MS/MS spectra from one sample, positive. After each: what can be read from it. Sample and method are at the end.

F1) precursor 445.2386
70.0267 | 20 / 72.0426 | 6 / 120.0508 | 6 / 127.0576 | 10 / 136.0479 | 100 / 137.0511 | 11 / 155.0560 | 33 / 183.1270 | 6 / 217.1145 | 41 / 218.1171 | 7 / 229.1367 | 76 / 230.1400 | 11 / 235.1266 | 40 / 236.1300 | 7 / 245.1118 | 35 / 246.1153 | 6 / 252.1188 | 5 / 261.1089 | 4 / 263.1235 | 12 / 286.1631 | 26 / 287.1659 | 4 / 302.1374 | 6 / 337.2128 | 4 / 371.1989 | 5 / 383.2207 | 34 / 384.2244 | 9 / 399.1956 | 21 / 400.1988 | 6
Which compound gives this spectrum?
Probably not a sample metabolite as such: magnesium adduct ion, MgC17H38N2O8Na+. (p = 0.53). Retention time: 204 s.

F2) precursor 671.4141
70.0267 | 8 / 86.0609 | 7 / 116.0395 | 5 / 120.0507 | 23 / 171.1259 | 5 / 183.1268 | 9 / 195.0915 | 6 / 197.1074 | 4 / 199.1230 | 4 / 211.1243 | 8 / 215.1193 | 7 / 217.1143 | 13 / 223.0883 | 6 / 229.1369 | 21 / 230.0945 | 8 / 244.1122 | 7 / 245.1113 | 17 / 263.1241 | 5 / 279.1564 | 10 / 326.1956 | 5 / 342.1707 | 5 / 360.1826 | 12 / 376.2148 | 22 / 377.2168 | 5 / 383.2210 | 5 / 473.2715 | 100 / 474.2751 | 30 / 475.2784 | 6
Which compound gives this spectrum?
Best ion formula, uncertain: C35H55N6O7+. This spectrum alone may not be enough to confirm it. (p = 0.75). Retention time: 209 s.
Peak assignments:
473.2715 C20H37N6O7+
383.2210 C24H31O4+
376.2148 C24H28N2O2+•
360.1826 C21H22N5O+
326.1956 C17H28NO5+
279.1564 C12H19N6O2+
245.1113 C8H15N5O4+•
244.1122 C18H14N+
199.1230 C13H15N2+
197.1074 C13H13N2+
195.0915 C13H11N2+
86.0609 C4H8NO+

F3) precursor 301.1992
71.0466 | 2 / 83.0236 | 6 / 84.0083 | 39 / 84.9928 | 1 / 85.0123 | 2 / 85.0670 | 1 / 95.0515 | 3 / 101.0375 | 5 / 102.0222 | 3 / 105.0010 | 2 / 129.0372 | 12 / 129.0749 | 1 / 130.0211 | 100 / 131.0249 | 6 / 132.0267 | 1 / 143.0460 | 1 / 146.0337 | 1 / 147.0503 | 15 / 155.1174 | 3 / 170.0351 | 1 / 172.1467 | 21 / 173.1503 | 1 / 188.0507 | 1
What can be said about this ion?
Low-mass fragments fit 84.0083 C3H2NO2+, 83.0236 C3H3N2O+. No formula scored well. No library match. Retention time: 235 s.

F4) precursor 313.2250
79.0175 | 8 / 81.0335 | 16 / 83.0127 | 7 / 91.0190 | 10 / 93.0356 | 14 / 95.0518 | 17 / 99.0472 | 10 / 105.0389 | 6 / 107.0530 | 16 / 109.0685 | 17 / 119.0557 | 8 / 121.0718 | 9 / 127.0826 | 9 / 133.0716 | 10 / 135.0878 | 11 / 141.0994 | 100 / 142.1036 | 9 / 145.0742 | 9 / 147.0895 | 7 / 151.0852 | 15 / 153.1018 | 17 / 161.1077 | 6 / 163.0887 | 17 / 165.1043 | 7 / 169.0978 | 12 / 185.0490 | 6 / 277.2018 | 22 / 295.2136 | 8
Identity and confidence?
Low-mass fragments fit 161.1077 C10H13N2+, 153.1018 C8H13N2O+, 83.0127 C4H3O2+, 81.0335 C5H5O+, 79.0175 C5H3O+. No formula scored well. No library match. Retention time: 247 s.

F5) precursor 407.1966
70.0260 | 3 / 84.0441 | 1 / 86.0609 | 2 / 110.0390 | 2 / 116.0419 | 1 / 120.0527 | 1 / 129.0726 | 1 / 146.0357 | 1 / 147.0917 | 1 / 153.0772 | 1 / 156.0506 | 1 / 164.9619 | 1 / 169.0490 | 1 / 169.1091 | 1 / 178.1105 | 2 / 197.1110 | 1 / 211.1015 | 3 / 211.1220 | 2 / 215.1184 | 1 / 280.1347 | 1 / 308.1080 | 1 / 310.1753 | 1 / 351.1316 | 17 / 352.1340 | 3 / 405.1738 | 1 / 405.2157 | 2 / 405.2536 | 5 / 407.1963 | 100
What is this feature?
Low-mass fragments fit 153.0772 C6H9N4O+, 147.0917 C9H11N2+, 84.0441 C4H6NO+. No formula scored well. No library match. Retention time: 247 s.

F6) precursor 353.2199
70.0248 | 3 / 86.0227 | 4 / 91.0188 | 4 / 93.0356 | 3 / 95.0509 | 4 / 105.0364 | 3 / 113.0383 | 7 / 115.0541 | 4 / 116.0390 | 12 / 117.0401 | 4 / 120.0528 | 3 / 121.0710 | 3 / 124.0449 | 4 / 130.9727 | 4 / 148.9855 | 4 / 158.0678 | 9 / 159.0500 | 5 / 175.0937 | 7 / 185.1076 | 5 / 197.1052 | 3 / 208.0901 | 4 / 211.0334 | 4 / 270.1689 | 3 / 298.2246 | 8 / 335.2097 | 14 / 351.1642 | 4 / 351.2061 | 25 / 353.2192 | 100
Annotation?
Mass differences fit H2O to 335.2097. Low-mass fragments fit 115.0541 C9H7+, 113.0383 C9H5+. No formula scored well. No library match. Retention time: 248 s.

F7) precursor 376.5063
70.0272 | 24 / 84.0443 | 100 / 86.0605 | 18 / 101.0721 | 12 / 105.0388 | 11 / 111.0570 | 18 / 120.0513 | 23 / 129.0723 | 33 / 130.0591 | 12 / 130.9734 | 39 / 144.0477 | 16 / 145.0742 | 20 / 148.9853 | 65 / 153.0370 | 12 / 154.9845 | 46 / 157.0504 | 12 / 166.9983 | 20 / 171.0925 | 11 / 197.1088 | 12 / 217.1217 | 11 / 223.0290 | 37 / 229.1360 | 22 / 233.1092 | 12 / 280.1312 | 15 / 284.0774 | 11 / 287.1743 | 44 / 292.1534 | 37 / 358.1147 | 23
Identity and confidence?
Reads as inorganic or metal-containing ion. This scan alone may not settle the call. (p = 0.77). Retention time: 261 s.

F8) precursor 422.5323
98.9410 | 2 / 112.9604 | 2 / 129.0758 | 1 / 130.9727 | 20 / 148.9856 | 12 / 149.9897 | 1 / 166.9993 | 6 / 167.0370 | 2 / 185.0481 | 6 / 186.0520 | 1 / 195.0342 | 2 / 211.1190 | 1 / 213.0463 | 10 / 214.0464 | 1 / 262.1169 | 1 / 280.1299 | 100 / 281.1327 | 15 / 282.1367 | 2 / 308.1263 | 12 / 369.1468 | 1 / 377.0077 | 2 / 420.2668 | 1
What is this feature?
Reads as inorganic or metal-containing ion. This scan alone may not settle the call. (p = 0.78). Retention time: 270 s.

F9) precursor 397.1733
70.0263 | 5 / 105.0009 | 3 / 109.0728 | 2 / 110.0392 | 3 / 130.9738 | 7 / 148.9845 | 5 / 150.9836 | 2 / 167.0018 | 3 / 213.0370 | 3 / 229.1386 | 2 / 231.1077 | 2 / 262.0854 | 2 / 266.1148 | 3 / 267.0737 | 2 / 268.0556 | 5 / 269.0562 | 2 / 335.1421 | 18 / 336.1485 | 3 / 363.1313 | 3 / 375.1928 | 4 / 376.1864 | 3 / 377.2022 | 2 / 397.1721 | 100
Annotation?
Best ion formula, uncertain: C20H26N2NaO5+. This scan alone may not settle the call. Retention time: 276 s.

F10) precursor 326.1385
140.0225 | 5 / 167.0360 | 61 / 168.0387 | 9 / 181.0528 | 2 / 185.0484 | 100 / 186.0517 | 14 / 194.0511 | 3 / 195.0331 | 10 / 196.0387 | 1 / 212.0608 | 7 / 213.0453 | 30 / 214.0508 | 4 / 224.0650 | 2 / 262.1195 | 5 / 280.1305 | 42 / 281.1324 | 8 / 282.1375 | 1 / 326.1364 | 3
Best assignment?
Likely formula C19H19NO4 ([M+H]+, ion C19H20NO4+). Retention time: 279 s.

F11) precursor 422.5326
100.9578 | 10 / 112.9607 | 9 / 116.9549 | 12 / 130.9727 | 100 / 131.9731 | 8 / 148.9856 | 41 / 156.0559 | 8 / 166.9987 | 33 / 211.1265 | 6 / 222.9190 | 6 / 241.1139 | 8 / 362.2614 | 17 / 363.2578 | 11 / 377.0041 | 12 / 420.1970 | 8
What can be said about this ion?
Reads as inorganic or metal-containing ion. This scan alone may not settle the call. (p = 0.78). Retention time: 323 s.

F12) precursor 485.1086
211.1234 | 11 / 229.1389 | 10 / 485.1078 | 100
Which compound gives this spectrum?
Reads as siloxane background ion. This scan alone may not settle the call. (p = 0.93). Retention time: 348 s.

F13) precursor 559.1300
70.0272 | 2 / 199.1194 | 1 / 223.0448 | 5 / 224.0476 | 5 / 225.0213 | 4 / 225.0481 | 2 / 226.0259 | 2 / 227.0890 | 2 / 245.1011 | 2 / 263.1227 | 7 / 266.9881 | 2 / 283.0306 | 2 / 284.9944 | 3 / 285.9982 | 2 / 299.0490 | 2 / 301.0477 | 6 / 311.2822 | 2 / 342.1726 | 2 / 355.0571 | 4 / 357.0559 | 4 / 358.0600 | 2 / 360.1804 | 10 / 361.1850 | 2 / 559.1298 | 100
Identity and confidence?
Best ion formula, uncertain: C26H25ClN6NaO3S+. This scan alone may not settle the call. (p = 0.69). Retention time: 374 s.
Peak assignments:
559.1298 C26H25ClN6NaO3S+ (precursor)
285.9982 C11H6ClN3NaO3+
245.1011 C10H14N4NaO2+
199.1194 C8H15N4O2+
Chance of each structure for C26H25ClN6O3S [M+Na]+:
N#CCCN(C1CCCC1)S(=O)(=O)c1ccc(Nc2ncc3c(n2)-c2ccc(Cl)cc2NC(=O)C3)cc1, p=0.08
[C-]#[N+]CCN(C1CCCC1)S(=O)(=O)c1ccc(Nc2ncc3c(n2)-c2ccc(Cl)cc2NC(=O)C3)cc1, p=0.03
none of these, p=0.89

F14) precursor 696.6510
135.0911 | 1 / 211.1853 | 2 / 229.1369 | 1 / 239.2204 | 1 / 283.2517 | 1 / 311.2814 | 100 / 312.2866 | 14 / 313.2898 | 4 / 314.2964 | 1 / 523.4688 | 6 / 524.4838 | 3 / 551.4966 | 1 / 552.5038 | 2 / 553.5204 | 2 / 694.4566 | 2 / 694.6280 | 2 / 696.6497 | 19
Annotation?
Tentative formulas, best first: C43H86NO5+ (score 0.70, explains 43%). If right, neutral C43H82O5, [M+NH4]+. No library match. Retention time: 399 s.

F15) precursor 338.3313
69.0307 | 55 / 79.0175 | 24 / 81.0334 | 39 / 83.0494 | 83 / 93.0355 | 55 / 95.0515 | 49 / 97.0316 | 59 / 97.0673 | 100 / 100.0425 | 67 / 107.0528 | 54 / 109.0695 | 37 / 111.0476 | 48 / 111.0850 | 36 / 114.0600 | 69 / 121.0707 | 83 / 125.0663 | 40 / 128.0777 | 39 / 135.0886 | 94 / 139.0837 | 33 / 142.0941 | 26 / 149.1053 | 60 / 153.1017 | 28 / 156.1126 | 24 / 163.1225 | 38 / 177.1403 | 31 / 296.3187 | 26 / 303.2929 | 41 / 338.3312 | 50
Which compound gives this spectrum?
Mass differences fit H2O + NH3 to 303.2929. Low-mass fragments fit 83.0494 C5H7O+, 81.0334 C5H5O+, 79.0175 C5H3O+. No formula scored well. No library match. Retention time: 406 s.

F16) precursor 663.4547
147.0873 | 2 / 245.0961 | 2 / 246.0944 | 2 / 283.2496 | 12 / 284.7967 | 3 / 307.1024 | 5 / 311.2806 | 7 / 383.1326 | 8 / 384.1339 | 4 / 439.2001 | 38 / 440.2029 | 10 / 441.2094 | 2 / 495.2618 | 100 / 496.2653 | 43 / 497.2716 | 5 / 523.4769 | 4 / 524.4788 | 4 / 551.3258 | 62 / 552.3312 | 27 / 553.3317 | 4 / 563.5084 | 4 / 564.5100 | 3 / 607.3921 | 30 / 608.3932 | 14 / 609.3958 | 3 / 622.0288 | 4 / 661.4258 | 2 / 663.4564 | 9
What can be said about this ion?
Composition C42H64O4P+; not identified further. This scan alone may not settle the call. Retention time: 432 s.

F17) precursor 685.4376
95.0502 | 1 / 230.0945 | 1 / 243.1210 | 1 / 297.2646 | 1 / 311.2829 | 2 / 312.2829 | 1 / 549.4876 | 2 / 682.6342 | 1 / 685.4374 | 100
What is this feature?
Best ion formula, uncertain: C37H67O7P2+. This scan alone may not settle the call. Retention time: 439 s.

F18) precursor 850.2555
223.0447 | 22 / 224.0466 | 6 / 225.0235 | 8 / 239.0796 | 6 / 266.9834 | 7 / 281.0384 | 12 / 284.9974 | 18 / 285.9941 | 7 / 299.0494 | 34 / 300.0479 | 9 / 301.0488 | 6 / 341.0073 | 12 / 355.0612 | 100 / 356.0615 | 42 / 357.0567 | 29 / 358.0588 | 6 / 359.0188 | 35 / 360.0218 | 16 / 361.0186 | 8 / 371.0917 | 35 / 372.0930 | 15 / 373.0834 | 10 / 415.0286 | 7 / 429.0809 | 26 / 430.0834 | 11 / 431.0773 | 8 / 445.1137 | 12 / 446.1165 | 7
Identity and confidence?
Best ion formula, uncertain: C42H44NO18+. Another ion of the same compound would help confirm this. (p = 0.78). Retention time: 458 s.
Peak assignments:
445.1137 C22H21O10+
431.0773 C24H15O8+
429.0809 C21H17O10+
415.0286 C19H11O11+
371.0917 C23H15O5+
361.0186 C16H9O10+
356.0615 C14H14NO10+
266.9834 C3H7O14+
225.0235 C6H9O9+
223.0447 C7H11O8+

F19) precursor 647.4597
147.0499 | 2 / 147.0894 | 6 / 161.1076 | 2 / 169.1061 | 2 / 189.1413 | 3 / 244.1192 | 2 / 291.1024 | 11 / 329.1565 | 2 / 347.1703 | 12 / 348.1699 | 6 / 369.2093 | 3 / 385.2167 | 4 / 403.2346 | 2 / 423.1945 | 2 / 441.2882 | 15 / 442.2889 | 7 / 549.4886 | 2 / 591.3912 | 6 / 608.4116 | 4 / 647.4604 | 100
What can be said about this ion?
Composition C42H64O3P+; not identified further. This scan alone may not settle the call. Retention time: 469 s.

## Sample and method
Species: Staphylococcus sp.
Instrument: impact HD
Setting: human skin isolate
Material: culture extract of skin isolate
Medium: TSB
Extract: SPE HLB, 100% MeOH elution
Project: Human Skin Microbiome Isolates
Keywords: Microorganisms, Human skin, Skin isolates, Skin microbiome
